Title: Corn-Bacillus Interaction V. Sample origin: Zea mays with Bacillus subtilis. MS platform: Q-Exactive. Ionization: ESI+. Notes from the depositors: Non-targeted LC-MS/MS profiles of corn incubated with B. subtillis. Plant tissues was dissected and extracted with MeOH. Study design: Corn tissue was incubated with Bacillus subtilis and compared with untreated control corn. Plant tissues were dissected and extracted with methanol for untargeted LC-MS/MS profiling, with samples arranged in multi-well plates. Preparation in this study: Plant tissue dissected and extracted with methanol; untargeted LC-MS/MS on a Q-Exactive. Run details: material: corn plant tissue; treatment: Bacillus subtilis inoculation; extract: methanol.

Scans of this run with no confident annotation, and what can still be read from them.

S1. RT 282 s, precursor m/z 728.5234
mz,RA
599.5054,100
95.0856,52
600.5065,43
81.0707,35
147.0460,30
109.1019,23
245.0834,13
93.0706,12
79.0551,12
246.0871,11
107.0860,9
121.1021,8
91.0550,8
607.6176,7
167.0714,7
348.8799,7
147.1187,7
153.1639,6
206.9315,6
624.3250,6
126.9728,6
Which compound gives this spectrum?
A weak lead: PA 37:4, C40H71O8P, [M+NH4]+. Confidence 0.69.
Fragment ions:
- 599.5054 C39H67O4+
- 245.0834 C17H11NO+•
- 206.9315 C4O8P+
- 167.0714 C9H11O3+
- 153.1639 C11H21+
- 121.1021 C9H13+
- 109.1019 C8H13+
- 107.0860 C8H11+
- 95.0856 C7H11+
- 93.0706 C7H9+
- 91.0550 C7H7+
- 81.0707 C6H9+
- 79.0551 C6H7+

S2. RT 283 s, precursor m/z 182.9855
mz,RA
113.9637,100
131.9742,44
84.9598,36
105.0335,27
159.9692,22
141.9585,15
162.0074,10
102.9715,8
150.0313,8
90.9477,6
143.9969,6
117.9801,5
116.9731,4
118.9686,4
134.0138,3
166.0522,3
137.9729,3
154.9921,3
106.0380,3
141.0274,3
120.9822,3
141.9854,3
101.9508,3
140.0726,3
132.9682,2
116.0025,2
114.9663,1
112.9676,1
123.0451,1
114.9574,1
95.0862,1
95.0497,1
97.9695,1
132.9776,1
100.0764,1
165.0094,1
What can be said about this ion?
Likely inorganic or metal-containing ion. Confidence 0.80.

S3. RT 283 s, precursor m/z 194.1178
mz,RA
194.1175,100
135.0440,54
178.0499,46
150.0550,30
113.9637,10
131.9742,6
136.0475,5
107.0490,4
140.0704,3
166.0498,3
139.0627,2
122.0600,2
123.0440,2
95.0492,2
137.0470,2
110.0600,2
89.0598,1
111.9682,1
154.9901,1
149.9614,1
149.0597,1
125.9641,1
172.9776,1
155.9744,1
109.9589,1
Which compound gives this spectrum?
Likely formula C11H15NO2 ([M+H]+, ion C11H16NO2+). Confidence 0.73.
Fragment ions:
- 194.1175 C11H16NO2+ precursor
- 150.0550 C8H8NO2+ loss of C3H8
- 140.0704 C7H10NO2+ loss of C4H6
- 135.0440 C8H7O2+ loss of C3H9N
- 107.0490 C7H7O+ loss of C4H9NO

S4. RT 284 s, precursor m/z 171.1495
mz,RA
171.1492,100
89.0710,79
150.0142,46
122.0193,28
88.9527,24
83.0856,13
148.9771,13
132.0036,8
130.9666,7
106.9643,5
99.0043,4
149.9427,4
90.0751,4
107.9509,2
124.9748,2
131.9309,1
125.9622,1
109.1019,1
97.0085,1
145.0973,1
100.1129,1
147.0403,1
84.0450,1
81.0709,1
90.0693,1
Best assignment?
Best ion formula, uncertain: C9H19N2O+. A better scan would help confirm this.

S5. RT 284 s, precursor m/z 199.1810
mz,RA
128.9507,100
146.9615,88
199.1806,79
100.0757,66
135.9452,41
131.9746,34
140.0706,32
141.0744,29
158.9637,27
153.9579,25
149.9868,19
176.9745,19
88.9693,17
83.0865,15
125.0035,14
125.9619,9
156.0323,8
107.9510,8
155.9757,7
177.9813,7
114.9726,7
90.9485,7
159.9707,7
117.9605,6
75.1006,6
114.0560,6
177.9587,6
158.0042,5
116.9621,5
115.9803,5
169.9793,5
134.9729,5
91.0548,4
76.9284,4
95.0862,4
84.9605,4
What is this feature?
Best ion formula, uncertain: C11H23N2O+. The call may need more than this one scan. Much of the strong signal is not assigned to this ion.

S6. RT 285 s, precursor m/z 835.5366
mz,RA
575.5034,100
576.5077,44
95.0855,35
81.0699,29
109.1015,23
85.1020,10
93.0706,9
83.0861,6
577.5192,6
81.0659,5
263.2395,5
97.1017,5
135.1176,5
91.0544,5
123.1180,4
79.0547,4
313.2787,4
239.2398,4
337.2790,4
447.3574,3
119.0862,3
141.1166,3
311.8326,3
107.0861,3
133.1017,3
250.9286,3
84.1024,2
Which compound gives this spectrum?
Best ion formula, uncertain: C43H80O13P+. Confidence 0.61.
Fragment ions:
- 577.5192 C37H69O4+
- 575.5034 C37H67O4+
- 135.1176 C10H15+
- 123.1180 C9H15+
- 109.1015 C8H13+
- 97.1017 C7H13+
- 95.0855 C7H11+
- 93.0706 C7H9+
- 91.0544 C7H7+
- 85.1020 C6H13+
- 83.0861 C6H11+
- 81.0699 C6H9+

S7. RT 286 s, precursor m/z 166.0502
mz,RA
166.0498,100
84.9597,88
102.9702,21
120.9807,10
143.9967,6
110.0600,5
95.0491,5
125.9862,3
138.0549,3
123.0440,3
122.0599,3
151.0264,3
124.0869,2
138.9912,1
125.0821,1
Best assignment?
Probably not a sample metabolite as such: calcium adduct ion, CaC2H12N3O3+. Confidence 0.59.

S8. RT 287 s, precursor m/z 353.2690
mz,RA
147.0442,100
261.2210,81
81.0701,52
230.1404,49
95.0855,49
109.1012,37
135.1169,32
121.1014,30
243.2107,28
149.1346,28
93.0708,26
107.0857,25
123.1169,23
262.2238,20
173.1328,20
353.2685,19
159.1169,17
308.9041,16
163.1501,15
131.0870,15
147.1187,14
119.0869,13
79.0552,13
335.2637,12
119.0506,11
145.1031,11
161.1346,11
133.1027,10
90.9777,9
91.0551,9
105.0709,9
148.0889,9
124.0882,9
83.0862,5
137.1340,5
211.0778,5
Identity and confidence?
Likely formula C21H36O4 ([M+H]+, ion C21H37O4+). Confidence 0.94.
Fragment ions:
- 353.2685 C21H37O4+ precursor
- 261.2210 C18H29O+ loss of C3H8O3
- 243.2107 C18H27+
- 173.1328 C13H17+
- 159.1169 C12H15+
- 147.0442 C9H7O2+
- 135.1169 C10H15+
- 123.1169 C9H15+
- 121.1014 C9H13+
- 109.1012 C8H13+
- 107.0857 C8H11+
- 105.0709 C8H9+
- 95.0855 C7H11+
- 93.0708 C7H9+
- 91.0551 C7H7+
- 83.0862 C6H11+
- 81.0701 C6H9+
- 79.0552 C6H7+

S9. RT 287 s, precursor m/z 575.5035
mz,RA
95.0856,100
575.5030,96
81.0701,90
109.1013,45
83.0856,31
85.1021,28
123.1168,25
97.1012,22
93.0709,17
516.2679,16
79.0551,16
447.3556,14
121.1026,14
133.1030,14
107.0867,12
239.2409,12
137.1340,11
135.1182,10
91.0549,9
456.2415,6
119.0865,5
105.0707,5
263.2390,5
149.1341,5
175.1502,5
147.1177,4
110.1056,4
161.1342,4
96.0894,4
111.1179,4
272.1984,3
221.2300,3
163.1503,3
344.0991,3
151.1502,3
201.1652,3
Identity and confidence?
Best ion formula, uncertain: C37H67O4+. The call may need more than this one scan. Confidence 0.66.
Fragment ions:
- 575.5030 C37H67O4+ precursor
- 147.1177 C11H15+
- 123.1168 C9H15+
- 119.0865 C9H11+
- 109.1013 C8H13+
- 107.0867 C8H11+
- 105.0707 C8H9+
- 97.1012 C7H13+
- 95.0856 C7H11+
- 93.0709 C7H9+
- 91.0549 C7H7+
- 85.1021 C6H13+
- 83.0856 C6H11+
- 81.0701 C6H9+
- 79.0551 C6H7+

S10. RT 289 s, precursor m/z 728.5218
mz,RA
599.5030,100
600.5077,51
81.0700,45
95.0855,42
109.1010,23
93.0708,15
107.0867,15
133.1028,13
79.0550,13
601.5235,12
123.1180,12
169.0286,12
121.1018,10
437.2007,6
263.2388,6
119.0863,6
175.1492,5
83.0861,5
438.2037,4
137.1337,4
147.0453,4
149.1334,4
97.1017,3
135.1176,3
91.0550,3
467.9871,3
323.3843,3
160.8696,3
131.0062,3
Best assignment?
[M+NH4]+ of C40H71O8P; probably CCCCCC=CCC=CCCCCCCCC(=O)OCC(COP(=O)(O)OC)OC(=O)CCCCCCCC=CCC=CCCCCC or a near isomer. Confidence 0.72.
Fragment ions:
- 601.5235 C39H69O4+
- 600.5077 C39H68O4+•
- 599.5030 C39H67O4+
- 263.2388 C18H31O+
- 175.1492 C13H19+
- 123.1180 C9H15+
- 121.1018 C9H13+
- 119.0863 C9H11+
- 109.1010 C8H13+
- 95.0855 C7H11+
- 93.0708 C7H9+
- 83.0861 C6H11+
- 81.0700 C6H9+
- 79.0550 C6H7+
Candidates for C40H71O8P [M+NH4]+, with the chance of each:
- CCCCCC=CCC=CCCCCCCCC(=O)OCC(COP(=O)(O)OC)OC(=O)CCCCCCCC=CCC=CCCCCC, p=0.72
- CCC=CCC=CCC=CCCCCCCCCCC(=O)OC(COC(=O)CCCCCCCC=CCCCCCC)COP(=O)(O)OC, p=0.03
- none of these, p=0.25

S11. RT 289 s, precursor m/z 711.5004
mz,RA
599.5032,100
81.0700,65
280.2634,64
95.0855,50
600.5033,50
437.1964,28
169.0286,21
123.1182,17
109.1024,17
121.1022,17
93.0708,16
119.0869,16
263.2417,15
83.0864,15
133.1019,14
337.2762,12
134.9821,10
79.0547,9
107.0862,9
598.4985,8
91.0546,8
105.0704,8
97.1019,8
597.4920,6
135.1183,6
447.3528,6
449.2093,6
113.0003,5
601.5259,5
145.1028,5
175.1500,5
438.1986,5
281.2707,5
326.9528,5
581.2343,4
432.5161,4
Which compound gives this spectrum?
Tentatively CCCCCC=CCC=CCCCCCCCC(=O)OCC(COP(=O)(O)OC)OC(=O)CCCCCCCC=CCC=CCCCCC or a related isomer (C40H71O8P, [M+H]+). Confidence 0.54.
Fragment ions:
- 599.5032 C39H67O4+
- 597.4920 C39H65O4+
- 337.2762 C21H37O3+
- 133.1019 C10H13+
- 121.1022 C9H13+
- 113.0003 CH6O4P+
- 107.0862 C8H11+
- 105.0704 C8H9+
- 97.1019 C7H13+
- 95.0855 C7H11+
- 93.0708 C7H9+
- 91.0546 C7H7+
- 83.0864 C6H11+
- 81.0700 C6H9+
- 79.0547 C6H7+
Candidates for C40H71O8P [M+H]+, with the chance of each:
- CCCCCC=CCC=CCCCCCCCC(=O)OCC(COP(=O)(O)OC)OC(=O)CCCCCCCC=CCC=CCCCCC, p=0.54
- none of these, p=0.46

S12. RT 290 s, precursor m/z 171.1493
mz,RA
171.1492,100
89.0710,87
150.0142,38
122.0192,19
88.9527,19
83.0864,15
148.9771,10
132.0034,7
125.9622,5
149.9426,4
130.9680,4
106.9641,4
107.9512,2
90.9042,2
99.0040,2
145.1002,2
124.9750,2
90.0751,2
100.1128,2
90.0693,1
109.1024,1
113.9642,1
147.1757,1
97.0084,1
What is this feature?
Likely formula C9H18N2O ([M+H]+, ion C9H19N2O+). A better scan would help confirm this. Confidence 0.78.
Fragment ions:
- 171.1492 C9H19N2O+ precursor
- 89.0710 C3H9N2O+ loss of C6H10
- 83.0864 C6H11+ loss of C3H8N2O

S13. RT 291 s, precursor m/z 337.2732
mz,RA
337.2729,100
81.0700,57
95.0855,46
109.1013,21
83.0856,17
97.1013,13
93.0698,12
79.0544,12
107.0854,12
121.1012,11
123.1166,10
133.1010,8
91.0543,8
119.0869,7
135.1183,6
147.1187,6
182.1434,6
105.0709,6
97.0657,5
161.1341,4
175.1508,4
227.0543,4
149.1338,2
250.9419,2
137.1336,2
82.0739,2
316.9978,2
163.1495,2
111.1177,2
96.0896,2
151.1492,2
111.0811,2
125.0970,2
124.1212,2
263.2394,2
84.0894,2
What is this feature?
A weak lead: MG 18:2, C21H38O4, [M+H-H2O]+. Confidence 0.58.
Fragment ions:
- 337.2729 C21H37O3+ precursor
- 133.1010 C10H13+
- 123.1166 C9H15+
- 121.1012 C9H13+
- 109.1013 C8H13+
- 107.0854 C8H11+
- 105.0709 C8H9+
- 97.1013 C7H13+
- 97.0657 C6H9O+
- 95.0855 C7H11+
- 93.0698 C7H9+
- 91.0543 C7H7+
- 83.0856 C6H11+
- 81.0700 C6H9+
- 79.0544 C6H7+

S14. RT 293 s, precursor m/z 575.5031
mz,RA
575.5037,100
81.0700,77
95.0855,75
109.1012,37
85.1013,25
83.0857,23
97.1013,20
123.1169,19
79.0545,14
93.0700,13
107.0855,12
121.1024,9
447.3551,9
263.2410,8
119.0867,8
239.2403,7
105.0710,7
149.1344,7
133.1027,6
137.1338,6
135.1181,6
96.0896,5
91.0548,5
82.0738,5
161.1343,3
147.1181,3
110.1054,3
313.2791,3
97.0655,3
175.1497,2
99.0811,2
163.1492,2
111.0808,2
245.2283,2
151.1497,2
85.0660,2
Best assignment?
Best ion formula, uncertain: C37H67O4+.
Fragment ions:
- 575.5037 C37H67O4+ precursor
- 123.1169 C9H15+
- 109.1012 C8H13+
- 107.0855 C8H11+
- 105.0710 C8H9+
- 97.1013 C7H13+
- 95.0855 C7H11+
- 93.0700 C7H9+
- 91.0548 C7H7+
- 85.1013 C6H13+
- 83.0857 C6H11+
- 81.0700 C6H9+
- 79.0545 C6H7+

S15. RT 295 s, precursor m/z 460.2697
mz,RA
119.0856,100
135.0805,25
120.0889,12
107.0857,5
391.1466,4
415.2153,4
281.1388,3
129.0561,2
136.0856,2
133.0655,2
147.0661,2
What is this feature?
Likely formula C26H34O6 ([M+NH4]+, ion C26H38NO6+). A better scan would help confirm this. Confidence 0.73.
Fragment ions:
- 135.0805 C9H11O+
- 119.0856 C9H11+
- 107.0857 C8H11+

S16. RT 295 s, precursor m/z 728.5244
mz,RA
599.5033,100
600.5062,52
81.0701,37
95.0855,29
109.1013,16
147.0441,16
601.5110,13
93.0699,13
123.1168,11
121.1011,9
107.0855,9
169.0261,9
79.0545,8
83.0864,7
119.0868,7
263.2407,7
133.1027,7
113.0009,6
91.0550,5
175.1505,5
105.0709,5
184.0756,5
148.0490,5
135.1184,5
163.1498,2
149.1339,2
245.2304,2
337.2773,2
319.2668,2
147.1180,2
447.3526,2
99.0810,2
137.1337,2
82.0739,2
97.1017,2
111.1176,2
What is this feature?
Best ion formula, uncertain: C40H75NO8P+. Confidence 0.79.
Fragment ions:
- 599.5033 C39H67O4+
- 184.0756 C12H10NO+
- 169.0261 C4H10O5P+
- 147.0441 C9H7O2+
- 123.1168 C9H15+
- 121.1011 C9H13+
- 113.0009 CH6O4P+
- 109.1013 C8H13+
- 107.0855 C8H11+
- 105.0709 C8H9+
- 95.0855 C7H11+
- 93.0699 C7H9+
- 91.0550 C7H7+
- 83.0864 C6H11+
- 81.0701 C6H9+
- 79.0545 C6H7+
